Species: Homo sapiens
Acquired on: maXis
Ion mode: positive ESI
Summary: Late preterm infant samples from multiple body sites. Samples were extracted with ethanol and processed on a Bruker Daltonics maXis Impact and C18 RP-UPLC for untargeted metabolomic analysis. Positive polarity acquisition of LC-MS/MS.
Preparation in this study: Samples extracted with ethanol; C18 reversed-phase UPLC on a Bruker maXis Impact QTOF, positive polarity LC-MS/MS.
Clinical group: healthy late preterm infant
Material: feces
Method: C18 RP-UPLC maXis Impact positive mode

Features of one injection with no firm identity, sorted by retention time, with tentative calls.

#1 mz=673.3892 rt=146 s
MINOR: 213.1277; 239.1467; 259.1503; 273.1466; 337.1029; 388.2509; 400.2323; 527.2784 | INTERMEDIATE: 143.1190 [C7H15N2O+]; 149.0607 [C9H9O2+]; 171.1132; 201.1226; 257.1666 [C16H21N2O+]; 258.1461; 275.1744; 365.1356; 371.2281; 399.2220; 503.2795 | DOMINANT: 163.0751; 286.1406; 673.3896 [C29H53N8O10+ (precursor)]
Assignment: Tentatively CCC(C)C(NC(=O)C(CC(=O)O)NC(=O)C(CC(C)C)NC(=O)CN)C(=O)NC(CCC(N)=O)C(=O)NC(CCCCN)C(=O)O or a related isomer (C29H52N8O10, [M+H]+). Likely class: Carboxylic acids and derivatives. Confidence 0.51.
Candidates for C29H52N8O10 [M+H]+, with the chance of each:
CCC(C)C(NC(=O)C(CC(=O)O)NC(=O)C(CC(C)C)NC(=O)CN)C(=O)NC(CCC(N)=O)C(=O)NC(CCCCN)C(=O)O, p=0.35
not listed, p=0.65

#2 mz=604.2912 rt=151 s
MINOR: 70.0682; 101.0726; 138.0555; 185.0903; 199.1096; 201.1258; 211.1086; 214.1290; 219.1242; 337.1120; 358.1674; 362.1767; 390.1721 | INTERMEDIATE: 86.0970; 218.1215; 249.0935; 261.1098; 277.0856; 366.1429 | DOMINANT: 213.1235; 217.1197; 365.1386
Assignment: By mass alone: 101.0726 C4H9N2O+, 86.0970 C5H12N+. No formula scored well. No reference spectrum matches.

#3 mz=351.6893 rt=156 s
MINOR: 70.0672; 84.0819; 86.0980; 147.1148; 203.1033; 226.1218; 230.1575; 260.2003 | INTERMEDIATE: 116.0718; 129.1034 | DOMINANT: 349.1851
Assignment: By mass alone: 116.0718 C5H10NO2+, 70.0672 C4H8N+. No formula scored well. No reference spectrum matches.

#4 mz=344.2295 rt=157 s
MINOR: 89.0604 [C4H9O2+]; 106.0381; 163.0506; 188.1286 [C9H18NO3+] | INTERMEDIATE: 133.0869 [C6H13O3+]; 164.0809; 187.1545 | DOMINANT: 105.0347 [C7H5O+]; 163.0766 [C10H11O2+]; 186.1507 [C10H20NO2+]
Assignment: Ion formula probably C14H34NO8+. Likely class: Organooxygen compounds. Confidence 0.76.

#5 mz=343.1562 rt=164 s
MINOR: 106.0389 | INTERMEDIATE: 164.0809 | DOMINANT: 105.0348 [C7H5O+]; 163.0770 [C10H11O2+]
Assignment: Tentatively Di(propylene glycol) dibenzoate, CC(COCC(C)OC(=O)c1ccccc1)OC(=O)c1ccccc1 (C20H22O5, [M+H]+). Likely class: Benzene and substituted derivatives. Confidence 0.61.
Candidates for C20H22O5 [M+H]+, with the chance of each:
Di(propylene glycol) dibenzoate, CC(COCC(C)OC(=O)c1ccccc1)OC(=O)c1ccccc1, p=0.61
2-(2-benzoyloxypropoxy)propyl benzoate, CC(COC(=O)c1ccccc1)OCC(C)OC(=O)c1ccccc1, p=0.11
3-(3-benzoyloxypropoxy)propyl benzoate, O=C(OCCCOCCCOC(=O)c1ccccc1)c1ccccc1, p=0.10
2-(1-benzoyloxypropan-2-yloxy)propyl benzoate, CC(COC(=O)c1ccccc1)OC(C)COC(=O)c1ccccc1, p=0.09
not listed, p=0.09

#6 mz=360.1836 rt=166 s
MINOR: 86.0977 [C5H12N+]; 97.0559; 106.0377; 110.0707; 115.0635; 116.0729 [C5H10NO2+]; 158.1223; 164.0799; 167.0808; 167.1283; 186.1477; 201.1252; 202.1441 [C10H20NO3+]; 204.1260; 247.1295 | INTERMEDIATE: 81.0358 [C5H5O+]; 132.1030 [C6H14NO2+] | DOMINANT: 105.0347 [C7H5O+]; 163.0775 [C10H11O2+]; 166.1243 [C10H16NO+]; 184.1346 [C10H18NO2+]
Assignment: Ion formula probably C20H26NO5+. This scan alone may not settle the call. Confidence 0.89.
Candidates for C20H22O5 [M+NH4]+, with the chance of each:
Di(propylene glycol) dibenzoate, CC(COCC(C)OC(=O)c1ccccc1)OC(=O)c1ccccc1, p=0.30
2-(2-benzoyloxypropoxy)propyl benzoate, CC(COC(=O)c1ccccc1)OCC(C)OC(=O)c1ccccc1, p=0.08
3-(2-benzoyloxypropoxy)propyl benzoate, CC(COCCCOC(=O)c1ccccc1)OC(=O)c1ccccc1, p=0.07
2-(1-benzoyloxypropan-2-yloxy)propyl benzoate, CC(COC(=O)c1ccccc1)OC(C)COC(=O)c1ccccc1, p=0.04
3-(3-benzoyloxypropoxy)propyl benzoate, O=C(OCCCOCCCOC(=O)c1ccccc1)c1ccccc1, p=0.03
not listed, p=0.48

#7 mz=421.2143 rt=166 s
MINOR: 116.0719 [C5H10NO2+]; 120.0800 [C8H10N+]; 133.0306 [C8H5O2+]; 149.0271 [C5H9O3S+]; 149.0589; 174.1351; 175.0920 [C7H15N2OS+]; 180.9900; 202.1251; 236.1083 [C8H18N3O3S+]; 344.1106 | INTERMEDIATE: 86.0970 [C5H12N+]; 201.1240 [C9H17N2O3+]; 221.0982 | DOMINANT: 150.0601 [C5H12NO2S+]; 173.1301 [C8H17N2O2+]
Assignment: Ion C17H33N4O6S+, likely [M+H]+ of C17H32N4O6S; structure open. Likely class: Polypeptides. This scan alone may not settle the call. Confidence 0.92.

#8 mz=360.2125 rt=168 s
MINOR: 70.0661 [C4H8N+]; 132.1031 [C6H14NO2+]; 149.0249 [C8H5O3+]; 156.1022 [C8H14NO2+]; 167.1071 [C10H15O2+]; 185.1340 [C14H17+] | INTERMEDIATE: 86.0972 [C5H12N+]; 164.0798; 166.1239 [C10H16NO+]; 184.1345 [C10H18NO2+]; 201.1255 [C9H17N2O3+]; 247.1118 [C13H15N2O3+] | DOMINANT: 105.0346 [C7H5O+]; 163.0772 [C10H11O2+]
Assignment: Ion C16H30N3O6+, likely [M+H]+ of C16H29N3O6; structure open. This scan alone may not settle the call. Confidence 0.92.
Candidates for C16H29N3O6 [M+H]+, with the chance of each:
Leu-Asp-Leu, CC(C)CC(N)C(=O)NC(CC(=O)O)C(=O)NC(CC(C)C)C(=O)O, p=0.08
Leu-Asp-Ile, CCC(C)C(NC(=O)C(CC(=O)O)NC(=O)C(N)CC(C)C)C(=O)O, p=0.05
not listed, p=0.87

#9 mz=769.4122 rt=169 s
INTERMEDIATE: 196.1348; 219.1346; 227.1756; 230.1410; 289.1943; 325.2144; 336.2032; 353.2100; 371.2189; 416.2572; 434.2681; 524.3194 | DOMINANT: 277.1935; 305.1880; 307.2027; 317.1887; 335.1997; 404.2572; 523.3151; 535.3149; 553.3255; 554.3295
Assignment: No formula scored well. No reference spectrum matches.

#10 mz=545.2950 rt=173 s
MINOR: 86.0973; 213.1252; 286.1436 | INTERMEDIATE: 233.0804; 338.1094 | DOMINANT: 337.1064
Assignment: Composition C23H41N6O9+; not identified further. This scan alone may not settle the call. Much of the strong signal is not assigned to this ion.

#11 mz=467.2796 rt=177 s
MINOR: 104.0542; 140.0709; 205.1037 [C16H13+]; 213.0906; 213.1586 [C9H22N2NaO2+] | INTERMEDIATE: 129.1034 [C6H13N2O+]; 130.0868 [C6H12NO2+]; 147.1145; 157.0974; 183.1153; 185.1655 [C10H21N2O+]; 200.1849; 212.1051; 227.1766; 278.1553; 311.1710; 313.1536; 331.1637; 379.2023 [C16H28N4NaO5+ (loss of C5H12O)] | DOMINANT: 86.0981 [C5H12N+]; 199.1820 [C11H23N2O+]; 230.1147
Assignment: Ion formula probably C21H40N4NaO6+. Another ion of the same compound would help confirm this. Confidence 0.60.

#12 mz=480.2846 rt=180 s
MINOR: 70.0672 [C4H8N+]; 116.0720 [C5H10NO2+]; 120.0823; 127.0874 [C6H11N2O+]; 156.0849; 184.1532; 212.1425; 224.1395; 241.1739 [C16H21N2+]; 268.1695; 366.2289; 383.2312; 407.0573; 480.2834 [C23H38N5O6+ (precursor)] | INTERMEDIATE: 211.1469 [C11H19N2O2+]; 240.1739; 252.1376; 338.2284; 365.2215 [C18H29N4O4+] | DOMINANT: 155.0834 [C7H11N2O2+]; 183.1509 [C10H19N2O+]; 337.2263
Assignment: Tentatively CCC(C)C(NC(=O)C1CCCN1C(=O)CNC(=O)C1CCCN1)C(=O)N1CCCC1C(=O)O or a related isomer (C23H37N5O6, [M+H]+). Likely class: Polypeptides. Confidence 0.56.
Candidates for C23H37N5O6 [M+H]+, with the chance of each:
CCC(C)C(NC(=O)C1CCCN1C(=O)CNC(=O)C1CCCN1)C(=O)N1CCCC1C(=O)O, p=0.56
CC(C)CC(NC(=O)C1CCCN1C(=O)CNC(=O)C1CCCN1)C(=O)N1CCCC1C(=O)O (in silico), p=0.03
not listed, p=0.41

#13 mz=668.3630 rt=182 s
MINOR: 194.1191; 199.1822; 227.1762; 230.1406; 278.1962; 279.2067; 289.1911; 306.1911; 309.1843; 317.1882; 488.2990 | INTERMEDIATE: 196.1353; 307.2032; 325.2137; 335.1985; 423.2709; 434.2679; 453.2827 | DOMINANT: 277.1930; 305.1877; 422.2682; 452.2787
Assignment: No formula scored well. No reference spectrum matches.

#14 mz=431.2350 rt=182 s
MINOR: 116.0715 [C5H10NO2+]; 120.0828 [C8H10N+]; 130.0632 [C4H8N3O2+]; 133.0874; 149.0610 [C9H9O2+]; 201.1208; 248.1185 | INTERMEDIATE: 70.0672 [C4H8N+]; 86.0982 [C5H12N+]; 157.1343 [C8H17N2O+] | DOMINANT: 247.1127 [C10H19N2O3S+]
Assignment: Tentatively CSCCC(NC(=O)C1CCCN1C(=O)C(CC(C)C)NC(=O)C(C)N)C(=O)O or a related isomer (C19H34N4O5S, [M+H]+). Likely class: Polypeptides. Confidence 0.51.
Candidates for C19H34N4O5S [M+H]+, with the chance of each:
CCC(C)C(NC(=O)C(C)N)C(=O)N1CCCC1C(=O)NC(CCSC)C(=O)O, p=0.26
CSCCC(NC(=O)C1CCCN1C(=O)C(CC(C)C)NC(=O)C(C)N)C(=O)O, p=0.16
not listed, p=0.58

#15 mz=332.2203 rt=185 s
MINOR: 128.1084; 150.0645; 174.1337; 175.0877 [C10H11N2O+] | INTERMEDIATE: 86.0985 [C5H12N+]; 105.0347 [C7H5O+] | DOMINANT: 149.0609 [C9H9O2+]; 173.1296 [C8H17N2O2+]
Assignment: Ion C15H30N3O5+, likely [M+H]+ of C15H29N3O5; structure open. This scan alone may not settle the call. Confidence 0.91.
Candidates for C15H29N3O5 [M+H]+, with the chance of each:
Ser-Leu-Leu, CC(C)CC(NC(=O)C(CC(C)C)NC(=O)C(N)CO)C(=O)O, p=0.14
Ser-Ile-Leu, CCC(C)C(NC(=O)C(N)CO)C(=O)NC(CC(C)C)C(=O)O, p=0.04
Ser-Leu-Ile, CCC(C)C(NC(=O)C(CC(C)C)NC(=O)C(N)CO)C(=O)O, p=0.04
Ser-Ile-Ile, CCC(C)C(NC(=O)C(NC(=O)C(N)CO)C(C)CC)C(=O)O, p=0.03
not listed, p=0.75

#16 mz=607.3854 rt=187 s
MINOR: 70.0671 [C4H8N+]; 116.0707 [C5H10NO2+]; 170.1372; 198.1333; 312.1951; 393.2555; 396.2692; 607.3834 [C30H51N6O7+ (precursor)] | INTERMEDIATE: 214.1283; 297.2007; 367.2737; 605.2241 | DOMINANT: 169.1349 [C9H17N2O+]; 197.1304 [C10H17N2O2+]; 213.1251 [C10H17N2O3+]; 296.1993 [C15H26N3O3+]; 395.2689
Assignment: Tentatively CC(C)C(NC(=O)C1CCCN1)C(=O)NC(C(=O)NC(C(=O)N1CCCC1C(=O)N1CCCC1C(=O)O)C(C)C)C(C)C or a related isomer (C30H50N6O7, [M+H]+). Likely class: Polypeptides. Confidence 0.64.
Candidates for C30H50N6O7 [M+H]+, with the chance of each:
CC(C)C(NC(=O)C1CCCN1)C(=O)NC(C(=O)NC(C(=O)N1CCCC1C(=O)N1CCCC1C(=O)O)C(C)C)C(C)C, p=0.64
CC(C)C(N)C(=O)N1CCCC1C(=O)NC(C(=O)NC(C(=O)N1CCCC1C(=O)N1CCCC1C(=O)O)C(C)C)C(C)C (in silico), p=0.04
not listed, p=0.32

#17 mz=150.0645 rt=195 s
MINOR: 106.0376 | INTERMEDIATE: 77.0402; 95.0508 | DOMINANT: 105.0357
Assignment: Composition C9H9O2+; not identified further. What was isolated is the M+1 isotope of that ion. Confidence 0.95.

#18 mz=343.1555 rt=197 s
MINOR: 85.0309; 106.0366; 136.0786; 137.0982 [C9H13O+]; 167.0711; 249.1095 | INTERMEDIATE: 164.0809; 181.0506 [C9H9O4+] | DOMINANT: 105.0349 [C7H5O+]; 163.0770 [C10H11O2+]
Assignment: Tentatively Di(propylene glycol) dibenzoate, CC(COCC(C)OC(=O)c1ccccc1)OC(=O)c1ccccc1 (C20H22O5, [M+H]+). Likely class: Benzene and substituted derivatives. Confidence 0.60.
Candidates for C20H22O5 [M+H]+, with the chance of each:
Di(propylene glycol) dibenzoate, CC(COCC(C)OC(=O)c1ccccc1)OC(=O)c1ccccc1, p=0.60
2-(2-benzoyloxypropoxy)propyl benzoate, CC(COC(=O)c1ccccc1)OCC(C)OC(=O)c1ccccc1, p=0.11
3-(3-benzoyloxypropoxy)propyl benzoate, O=C(OCCCOCCCOC(=O)c1ccccc1)c1ccccc1, p=0.10
2-(1-benzoyloxypropan-2-yloxy)propyl benzoate, CC(COC(=O)c1ccccc1)OC(C)COC(=O)c1ccccc1, p=0.09
not listed, p=0.10

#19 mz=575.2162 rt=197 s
MINOR: 86.0987; 110.0728; 116.0721; 136.0810; 199.1851; 201.1241 [C12H18NaO+]; 203.1074; 213.1239; 229.1155; 233.0797 [C11H14NaO4+]; 250.1168; 262.1173; 303.0625; 351.1180; 367.1387 | INTERMEDIATE: 249.1132; 338.1087; 366.1419 | DOMINANT: 261.1112; 337.1072 [C18H18NaO5+]; 365.1383 [C20H22NaO5+]; 575.2122 [C27H36NaO12+ (precursor)]
Assignment: [M+Na]+ of C27H36O12; probably Lyoniside, COc1cc(C2c3c(cc(OC)c(O)c3OC)CC(CO)C2COC2OCC(O)C(O)C2O)cc(OC)c1O or a near isomer. This scan alone may not settle the call. Confidence 0.72.
Candidates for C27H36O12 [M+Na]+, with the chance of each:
Lyoniside, COc1cc(C2c3c(cc(OC)c(O)c3OC)CC(CO)C2COC2OCC(O)C(O)C2O)cc(OC)c1O, p=0.21
COc1cc(C2c3c(cc(OC)c(OC4OCC(O)C(O)C4O)c3OC)CC(CO)C2CO)cc(OC)c1O, p=0.04
not listed, p=0.75

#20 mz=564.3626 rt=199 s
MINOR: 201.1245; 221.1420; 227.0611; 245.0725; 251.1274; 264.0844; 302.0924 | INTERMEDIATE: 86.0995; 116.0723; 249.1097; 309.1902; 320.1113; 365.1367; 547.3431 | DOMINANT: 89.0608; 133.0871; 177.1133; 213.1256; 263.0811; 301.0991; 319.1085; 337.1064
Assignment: Composition C24H54NO13+; not identified further. This scan alone may not settle the call.

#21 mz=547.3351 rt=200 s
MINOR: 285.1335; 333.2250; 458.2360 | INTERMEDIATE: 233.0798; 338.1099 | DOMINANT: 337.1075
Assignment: Composition C24H51O13+; not identified further. This scan alone may not settle the call. Much of the strong signal is not assigned to this ion.

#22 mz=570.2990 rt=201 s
MINOR: 116.0719 [C5H10NO2+]; 136.0762 [C8H10NO+]; 146.0648 [C6H12NOS+]; 217.1020; 227.0862; 337.1046 [C15H17N2O7+]; 365.1387 | INTERMEDIATE: 214.1279; 245.0973; 323.2007 | DOMINANT: 213.1253 [C10H17N2O3+]
Assignment: Ion C26H44N5O7S+, likely [M+H]+ of C26H43N5O7S; structure open. Likely class: Polypeptides. Confidence 0.79.
